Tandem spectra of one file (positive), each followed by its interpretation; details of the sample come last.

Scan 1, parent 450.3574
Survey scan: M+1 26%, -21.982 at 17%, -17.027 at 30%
'69.0698': 84 C5H9+; '81.0698': 79 C6H9+; '95.0490': 154 C6H7O+; '95.0854': 85 C7H11+; '97.0647': 83 C6H9O+; '107.0854': 129 C8H11+; '109.0646': 656 C7H9O+; '109.1010': 91 C8H13+; '135.0800': 1000 C9H11O+; '153.0908': 447 C9H13O2+
Ion C27H48NO4+, likely [M+NH4]+ of C27H44O4; structure open. Estimated probability 0.85. Retention time: 6.5 min. Collision energy 32.

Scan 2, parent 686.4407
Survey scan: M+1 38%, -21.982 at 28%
'57.0699': 45 C4H9+; '60.0808': 42 C3H10N+; '86.0963': 222 C5H12N+; '95.0854': 47 C7H11+; '109.1009': 39; '124.9995': 113 C2H6O4P+; '184.0728': 1000 C5H15NO4P+; '341.3042': 51 C21H41O3+; '503.3296': 63; '686.4363': 482 C36H65NO9P+ (precursor)
Best ion formula, uncertain: C36H65NO9P+. Class: Glycerophospholipids. Estimated probability 0.63. Retention time: 6.5 min. Collision energy 32.

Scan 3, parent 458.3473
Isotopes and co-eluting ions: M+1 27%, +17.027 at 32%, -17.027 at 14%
'57.0700': 286 C4H9+; '69.0698': 431 C5H9+; '85.0283': 346 C4H5O2+; '95.0854': 289 C7H11+; '109.1010': 327 C8H13+; '159.0649': 403 C7H11O4+; '291.0777': 290; '339.2890': 1000 C21H39O3+; '403.2025': 508; '423.3090': 677 C25H43O5+ (H2O + NH3 lost)
Best ion formula, uncertain: C25H48NO6+. Retention time: 6.5 min. Collision energy 32.

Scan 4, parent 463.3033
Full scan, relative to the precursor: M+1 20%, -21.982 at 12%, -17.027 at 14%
'57.0700': 27 C4H9+; '69.0698': 51 C5H9+; '81.0698': 33 C6H9+; '83.0854': 37 C6H11+; '95.0853': 51 C7H11+; '109.1010': 76 C8H13+; '123.1165': 38; '339.2888': 52 C21H39O3+; '375.3231': 89; '463.3004': 1000 C25H44NaO6+ (precursor)
Best ion formula, uncertain: C25H44NaO6+. Retention time: 6.5 min. Collision energy 32.

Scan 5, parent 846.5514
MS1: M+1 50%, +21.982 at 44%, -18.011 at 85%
'60.0808': 39; '86.0963': 200 C5H12N+; '104.1068': 25; '124.9995': 112 C2H6O4P+; '184.0728': 1000 C5H15NO4P+; '758.4622': 34; '828.5428': 25; '846.5504': 288 C44H81NO12P+ (precursor)
Tentatively the lipid PC 36:4;O4 (C44H80NO12P, [M+H]+). Estimated probability 0.51. Retention time: 6.5 min. Collision energy 32.

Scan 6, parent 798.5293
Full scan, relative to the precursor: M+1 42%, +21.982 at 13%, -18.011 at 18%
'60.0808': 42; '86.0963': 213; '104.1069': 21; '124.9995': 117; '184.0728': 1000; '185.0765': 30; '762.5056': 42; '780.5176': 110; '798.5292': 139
Losses from the precursor: H2O to 780.5176. Fragments with one fitting formula: 86.0963 C5H12N+. Retention time: 6.5 min. Collision energy 32.

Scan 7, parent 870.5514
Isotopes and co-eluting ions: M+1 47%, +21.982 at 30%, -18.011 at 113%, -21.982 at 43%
'71.0728': 21; '86.0963': 216 C5H12N+; '104.1068': 22; '124.9995': 120 C2H6O4P+; '184.0728': 1000 C5H15NO4P+; '687.4788': 35; '852.5410': 49 C46H79NO11P+ (H2O lost); '870.5480': 316 C46H81NO12P+ (precursor)
Best ion formula, uncertain: C46H81NO12P+. Class: Glycerophospholipids. Estimated probability 0.76. Retention time: 6.5 min. Collision energy 32.
Candidates, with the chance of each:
15% CCCCCC(O)C=CC1C(=O)CC(O)C1CCCCCCC(=O)OC(COC(=O)CCCCCCCCc1oc(CCC)c(C)c1C)COP(=O)(O)OCC[N+](C)(C)C as [M+H]+
8% CCCCCC(O)C=CC1C(=O)CC(O)C1CCCCCCC(=O)OCC(COP(=O)(O)OCC[N+](C)(C)C)OC(=O)CCCCCCCCc1oc(CCC)c(C)c1C as [M+H]+
3% CCC=CCC(C=CC1C2CC(OO2)C1CC=CCCCC(=O)OC(COC(=O)CCCCCCCC=CCCCCCCCC)COP(=O)([O-])OCC[N+](C)(C)C)OO as [M+H]+
74% none of these

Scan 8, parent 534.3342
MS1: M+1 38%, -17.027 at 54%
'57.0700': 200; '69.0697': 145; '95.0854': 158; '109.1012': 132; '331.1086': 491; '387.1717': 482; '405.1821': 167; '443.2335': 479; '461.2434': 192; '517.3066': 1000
Losses from the precursor: NH3 to 517.3066. Fragments with one fitting formula: 109.1012 C8H13+, 95.0854 C7H11+, 69.0697 C5H9+, 57.0700 C4H9+. Retention time: 6.5 min. Collision energy 32.

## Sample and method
Source: Mus musculus
Instrument: Thermo Q Exactive HF hybrid Orbitrap
This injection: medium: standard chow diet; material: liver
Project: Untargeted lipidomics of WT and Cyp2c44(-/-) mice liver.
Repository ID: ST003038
